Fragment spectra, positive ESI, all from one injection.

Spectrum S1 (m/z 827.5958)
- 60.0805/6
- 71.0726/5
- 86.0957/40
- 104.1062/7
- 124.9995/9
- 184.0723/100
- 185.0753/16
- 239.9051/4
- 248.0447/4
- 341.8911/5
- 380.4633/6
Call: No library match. Formula: undetermined. Small ions: 104.1062 C5H14NO+, 86.0957 C5H12N+, 60.0805 C3H10N+. tR 886 s.

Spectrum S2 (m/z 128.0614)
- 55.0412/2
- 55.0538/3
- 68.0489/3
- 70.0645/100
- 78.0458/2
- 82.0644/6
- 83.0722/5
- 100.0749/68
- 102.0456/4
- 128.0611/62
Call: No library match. Formula: undetermined. tR 773 s.

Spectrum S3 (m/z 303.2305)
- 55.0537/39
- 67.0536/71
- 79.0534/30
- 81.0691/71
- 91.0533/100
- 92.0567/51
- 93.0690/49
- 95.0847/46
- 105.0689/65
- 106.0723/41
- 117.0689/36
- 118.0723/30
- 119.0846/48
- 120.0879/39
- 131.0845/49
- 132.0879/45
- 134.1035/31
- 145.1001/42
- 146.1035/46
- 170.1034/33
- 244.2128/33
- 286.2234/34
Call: Composition C20H31O2+; not identified further. Some main peaks are unassigned, so the spectrum may be mixed. tR 772 s.

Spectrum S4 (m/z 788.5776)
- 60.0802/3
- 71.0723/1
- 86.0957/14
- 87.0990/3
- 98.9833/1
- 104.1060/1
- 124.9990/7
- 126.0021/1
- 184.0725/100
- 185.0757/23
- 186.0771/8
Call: Tentative composition C43H83NO9P+. tR 902 s.
Peaks:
  m/z 184.0725 C5H15NO4P+
  m/z 124.9990 C2H6O4P+
  m/z 86.0957 C5H12N+

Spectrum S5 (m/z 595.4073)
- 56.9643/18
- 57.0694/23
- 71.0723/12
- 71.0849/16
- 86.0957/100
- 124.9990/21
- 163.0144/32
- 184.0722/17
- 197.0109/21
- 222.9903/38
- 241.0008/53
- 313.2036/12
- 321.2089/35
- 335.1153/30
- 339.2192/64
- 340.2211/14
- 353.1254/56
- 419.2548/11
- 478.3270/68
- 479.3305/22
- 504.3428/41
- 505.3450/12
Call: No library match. Formula: undetermined. Neutral losses: C3H9NO2 to 504.3428. Small ions: 86.0957 C5H12N+, 71.0849 C5H11+, 57.0694 C4H9+. tR 867 s.

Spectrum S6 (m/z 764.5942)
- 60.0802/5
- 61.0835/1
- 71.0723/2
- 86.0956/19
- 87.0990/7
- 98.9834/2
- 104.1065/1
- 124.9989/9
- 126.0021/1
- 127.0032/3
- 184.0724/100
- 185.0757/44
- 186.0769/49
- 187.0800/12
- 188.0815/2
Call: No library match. Formula: undetermined. Small ions: 86.0956 C5H12N+, 60.0802 C3H10N+. tR 865 s.

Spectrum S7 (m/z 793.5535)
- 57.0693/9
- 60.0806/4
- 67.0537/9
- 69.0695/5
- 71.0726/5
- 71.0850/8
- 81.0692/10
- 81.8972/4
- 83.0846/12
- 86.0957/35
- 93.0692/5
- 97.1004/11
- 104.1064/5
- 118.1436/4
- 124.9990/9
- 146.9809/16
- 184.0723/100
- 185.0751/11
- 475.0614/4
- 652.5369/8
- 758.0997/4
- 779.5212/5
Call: Composition C45H79NO8P+; not identified further. Class: Glycerophospholipids. The selected precursor is its M+1 isotope peak. Estimated probability 0.94. tR 898 s.

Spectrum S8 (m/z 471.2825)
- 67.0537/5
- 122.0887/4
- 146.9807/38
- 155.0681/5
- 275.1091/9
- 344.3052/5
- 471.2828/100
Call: Tentative composition C23H45NaO6P+. Estimated probability 0.59. tR 816 s.
Peaks:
  m/z 471.2828 precursor
  m/z 146.9807 C2H5NaO4P+
  m/z 67.0537 C5H7+

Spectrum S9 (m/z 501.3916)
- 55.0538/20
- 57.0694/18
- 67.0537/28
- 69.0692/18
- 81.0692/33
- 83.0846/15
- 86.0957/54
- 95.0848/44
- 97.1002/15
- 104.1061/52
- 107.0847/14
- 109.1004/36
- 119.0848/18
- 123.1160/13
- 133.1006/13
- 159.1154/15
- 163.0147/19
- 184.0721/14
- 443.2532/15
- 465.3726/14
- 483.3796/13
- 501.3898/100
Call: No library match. Formula: undetermined. Neutral losses: H2O to 483.3796. Small ions: 159.1154 C12H15+, 133.1006 C10H13+, 123.1160 C9H15+, 119.0848 C9H11+, 109.1004 C8H13+, 107.0847 C8H11+, 104.1061 C5H14NO+, 97.1002 C7H13+, 95.0848 C7H11+, 86.0957 C5H12N+, 83.0846 C6H11+, 81.0692 C6H9+, 69.0692 C5H9+, 67.0537 C5H7+, 57.0694 C4H9+, 55.0538 C4H7+. tR 808 s.

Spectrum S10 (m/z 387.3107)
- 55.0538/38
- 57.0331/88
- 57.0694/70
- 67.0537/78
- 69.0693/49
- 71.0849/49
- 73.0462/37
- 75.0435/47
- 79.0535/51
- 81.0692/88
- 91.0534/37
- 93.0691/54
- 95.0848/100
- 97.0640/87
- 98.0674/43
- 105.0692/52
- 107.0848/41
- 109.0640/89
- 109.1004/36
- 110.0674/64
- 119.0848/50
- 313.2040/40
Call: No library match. Formula: undetermined. Small ions: 119.0848 C9H11+, 109.1004 C8H13+, 109.0640 C7H9O+, 107.0848 C8H11+, 105.0692 C8H9+, 97.0640 C6H9O+, 95.0848 C7H11+, 93.0691 C7H9+, 91.0534 C7H7+, 81.0692 C6H9+, 79.0535 C6H7+, 75.0435 C3H7O2+, 71.0849 C5H11+, 69.0693 C5H9+, 67.0537 C5H7+, 57.0694 C4H9+, 57.0331 C3H5O+, 55.0538 C4H7+. tR 810 s.

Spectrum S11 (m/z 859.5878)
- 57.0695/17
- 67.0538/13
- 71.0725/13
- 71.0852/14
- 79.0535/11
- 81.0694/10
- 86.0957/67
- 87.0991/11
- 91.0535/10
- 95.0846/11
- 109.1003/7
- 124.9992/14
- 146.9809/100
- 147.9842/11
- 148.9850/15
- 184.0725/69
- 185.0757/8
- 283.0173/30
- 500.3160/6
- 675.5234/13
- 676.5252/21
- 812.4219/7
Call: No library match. Formula: undetermined. Small ions: 109.1003 C8H13+, 95.0846 C7H11+, 91.0535 C7H7+, 86.0957 C5H12N+, 81.0694 C6H9+, 79.0535 C6H7+, 71.0852 C5H11+, 67.0538 C5H7+, 57.0695 C4H9+. tR 885 s.

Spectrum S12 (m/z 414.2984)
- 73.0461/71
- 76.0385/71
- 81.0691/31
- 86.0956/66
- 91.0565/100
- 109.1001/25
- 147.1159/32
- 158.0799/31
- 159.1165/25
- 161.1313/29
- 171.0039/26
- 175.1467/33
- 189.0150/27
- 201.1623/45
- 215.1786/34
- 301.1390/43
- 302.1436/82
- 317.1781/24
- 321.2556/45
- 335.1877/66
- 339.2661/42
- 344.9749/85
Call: Composition C26H40NO3+; not identified further. Estimated probability 1.00. tR 879 s.
Peaks:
  m/z 339.2661 C24H35O+ loss of C2H5NO2
  m/z 321.2556 C24H33+ loss of C2H7NO3
  m/z 215.1786 C16H23+
  m/z 201.1623 C15H21+
  m/z 175.1467 C13H19+
  m/z 161.1313 C12H17+
  m/z 159.1165 C12H15+
  m/z 158.0799 C7H12NO3+
  m/z 147.1159 C11H15+
  m/z 109.1001 C8H13+
  m/z 86.0956 C5H12N+
  m/z 81.0691 C6H9+
  m/z 76.0385 C2H6NO2+

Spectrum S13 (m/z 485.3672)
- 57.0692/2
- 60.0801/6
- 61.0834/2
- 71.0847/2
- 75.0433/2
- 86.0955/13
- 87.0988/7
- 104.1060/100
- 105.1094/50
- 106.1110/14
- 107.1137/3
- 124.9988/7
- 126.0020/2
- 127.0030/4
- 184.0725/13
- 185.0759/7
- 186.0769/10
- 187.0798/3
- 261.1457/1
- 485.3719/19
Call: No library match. Formula: undetermined. Small ions: 104.1060 C5H14NO+, 86.0955 C5H12N+, 60.0801 C3H10N+. tR 809 s.

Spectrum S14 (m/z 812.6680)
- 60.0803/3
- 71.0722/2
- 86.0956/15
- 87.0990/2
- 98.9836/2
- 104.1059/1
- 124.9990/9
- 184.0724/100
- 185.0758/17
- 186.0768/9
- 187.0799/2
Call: Probably SM 42:3;O2, C47H91N2O6P, as [M+H]+. The selected precursor is its M+1 isotope peak. Estimated probability 0.79. tR 773 s.

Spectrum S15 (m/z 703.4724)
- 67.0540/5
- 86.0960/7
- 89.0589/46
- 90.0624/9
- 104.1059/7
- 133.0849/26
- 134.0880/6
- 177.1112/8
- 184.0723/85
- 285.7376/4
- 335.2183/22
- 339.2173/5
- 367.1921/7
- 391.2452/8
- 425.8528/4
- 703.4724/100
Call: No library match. Formula: undetermined. Small ions: 133.0849 C6H13O3+, 104.1059 C5H14NO+, 89.0589 C4H9O2+, 86.0960 C5H12N+, 67.0540 C5H7+. tR 808 s.

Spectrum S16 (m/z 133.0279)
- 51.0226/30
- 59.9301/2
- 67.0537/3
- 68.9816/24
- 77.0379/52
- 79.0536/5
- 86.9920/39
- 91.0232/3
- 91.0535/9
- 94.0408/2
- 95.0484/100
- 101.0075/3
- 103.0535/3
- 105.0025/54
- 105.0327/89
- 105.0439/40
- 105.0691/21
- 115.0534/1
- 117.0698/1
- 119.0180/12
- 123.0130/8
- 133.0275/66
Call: Composition C8H5O2+; not identified further. A better scan would help confirm this. Some main peaks are unassigned, so the spectrum may be mixed. tR 767 s.

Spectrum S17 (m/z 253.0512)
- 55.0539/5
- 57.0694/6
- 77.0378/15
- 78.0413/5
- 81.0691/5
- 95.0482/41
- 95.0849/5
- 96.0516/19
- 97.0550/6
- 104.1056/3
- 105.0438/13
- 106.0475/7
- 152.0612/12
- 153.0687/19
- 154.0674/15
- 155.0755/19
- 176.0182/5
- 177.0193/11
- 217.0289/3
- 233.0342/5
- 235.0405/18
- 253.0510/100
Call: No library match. Formula: undetermined. Neutral losses: H2O to 235.0405. Small ions: 95.0849 C7H11+, 95.0482 C6H7O+, 81.0691 C6H9+, 77.0378 C6H5+, 57.0694 C4H9+, 55.0539 C4H7+. tR 789 s.

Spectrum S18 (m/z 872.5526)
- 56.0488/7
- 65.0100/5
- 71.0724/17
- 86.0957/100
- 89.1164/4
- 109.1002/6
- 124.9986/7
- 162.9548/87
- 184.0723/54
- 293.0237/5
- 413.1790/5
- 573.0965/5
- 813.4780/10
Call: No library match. Formula: undetermined. Small ions: 109.1002 C8H13+, 86.0957 C5H12N+, 56.0488 C3H6N+. tR 885 s.

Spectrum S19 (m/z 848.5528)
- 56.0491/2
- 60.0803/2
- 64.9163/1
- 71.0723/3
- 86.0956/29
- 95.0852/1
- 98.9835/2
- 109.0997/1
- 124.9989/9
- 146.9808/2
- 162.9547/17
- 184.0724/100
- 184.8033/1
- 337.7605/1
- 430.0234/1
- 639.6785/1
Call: Probably PC 38:4, C46H84NO8P, as [M+K]+. This ion alone may not settle the call. Estimated probability 0.80. tR 855 s.
Peaks:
  m/z 162.9547 C2H5KO4P+
  m/z 86.0956 C5H12N+

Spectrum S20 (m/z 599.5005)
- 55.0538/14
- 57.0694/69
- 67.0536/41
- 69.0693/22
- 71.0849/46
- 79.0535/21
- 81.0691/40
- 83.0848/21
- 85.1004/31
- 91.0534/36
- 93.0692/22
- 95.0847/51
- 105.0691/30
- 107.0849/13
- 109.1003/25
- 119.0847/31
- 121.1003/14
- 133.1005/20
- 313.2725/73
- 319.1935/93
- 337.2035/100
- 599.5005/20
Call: Tentative composition C39H67O4+. Class: Glycerolipids. Estimated probability 0.53. tR 829 s.
Peaks:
  m/z 599.5005 precursor
  m/z 313.2725 C19H37O3+
  m/z 133.1005 C10H13+
  m/z 121.1003 C9H13+
  m/z 119.0847 C9H11+
  m/z 109.1003 C8H13+
  m/z 107.0849 C8H11+
  m/z 105.0691 C8H9+
  m/z 95.0847 C7H11+
  m/z 93.0692 C7H9+
  m/z 91.0534 C7H7+
  m/z 85.1004 C6H13+
  m/z 83.0848 C6H11+
  m/z 81.0691 C6H9+
  m/z 79.0535 C6H7+
  m/z 71.0849 C5H11+
  m/z 69.0693 C5H9+
  m/z 67.0536 C5H7+
  m/z 57.0694 C4H9+
  m/z 55.0538 C4H7+

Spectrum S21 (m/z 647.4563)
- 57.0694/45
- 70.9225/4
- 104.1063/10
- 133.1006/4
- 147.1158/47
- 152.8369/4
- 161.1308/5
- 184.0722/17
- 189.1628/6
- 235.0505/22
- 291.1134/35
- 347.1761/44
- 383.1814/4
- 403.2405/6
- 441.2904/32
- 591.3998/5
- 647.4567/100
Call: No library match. Formula: undetermined. Small ions: 161.1308 C12H17+, 147.1158 C11H15+, 133.1006 C10H13+, 104.1063 C5H14NO+, 57.0694 C4H9+. tR 814 s.

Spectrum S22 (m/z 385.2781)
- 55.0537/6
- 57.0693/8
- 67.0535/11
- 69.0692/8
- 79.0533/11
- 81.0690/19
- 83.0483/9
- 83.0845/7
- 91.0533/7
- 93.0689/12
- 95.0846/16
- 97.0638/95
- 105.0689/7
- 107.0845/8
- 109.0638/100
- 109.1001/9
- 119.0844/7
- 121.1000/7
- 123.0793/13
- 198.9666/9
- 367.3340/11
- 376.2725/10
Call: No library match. Formula: undetermined. Small ions: 123.0793 C8H11O+, 121.1000 C9H13+, 119.0844 C9H11+, 109.1001 C8H13+, 109.0638 C7H9O+, 107.0845 C8H11+, 105.0689 C8H9+, 97.0638 C6H9O+, 95.0846 C7H11+, 93.0689 C7H9+, 91.0533 C7H7+, 83.0845 C6H11+, 83.0483 C5H7O+, 81.0690 C6H9+, 79.0533 C6H7+, 69.0692 C5H9+, 67.0535 C5H7+, 57.0693 C4H9+, 55.0537 C4H7+. tR 843 s.

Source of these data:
Sample origin: Homo sapiens
Mass spectrometer: Orbitrap Fusion Lumos
Preparation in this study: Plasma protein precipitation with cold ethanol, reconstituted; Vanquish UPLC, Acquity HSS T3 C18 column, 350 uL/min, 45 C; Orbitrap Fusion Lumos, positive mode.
Group: suite 3 material A
Material: plasma (NIST RM 8231 suite)
Method: C18 HSS T3, positive mode
Extract: cold ethanol protein precipitation
Study: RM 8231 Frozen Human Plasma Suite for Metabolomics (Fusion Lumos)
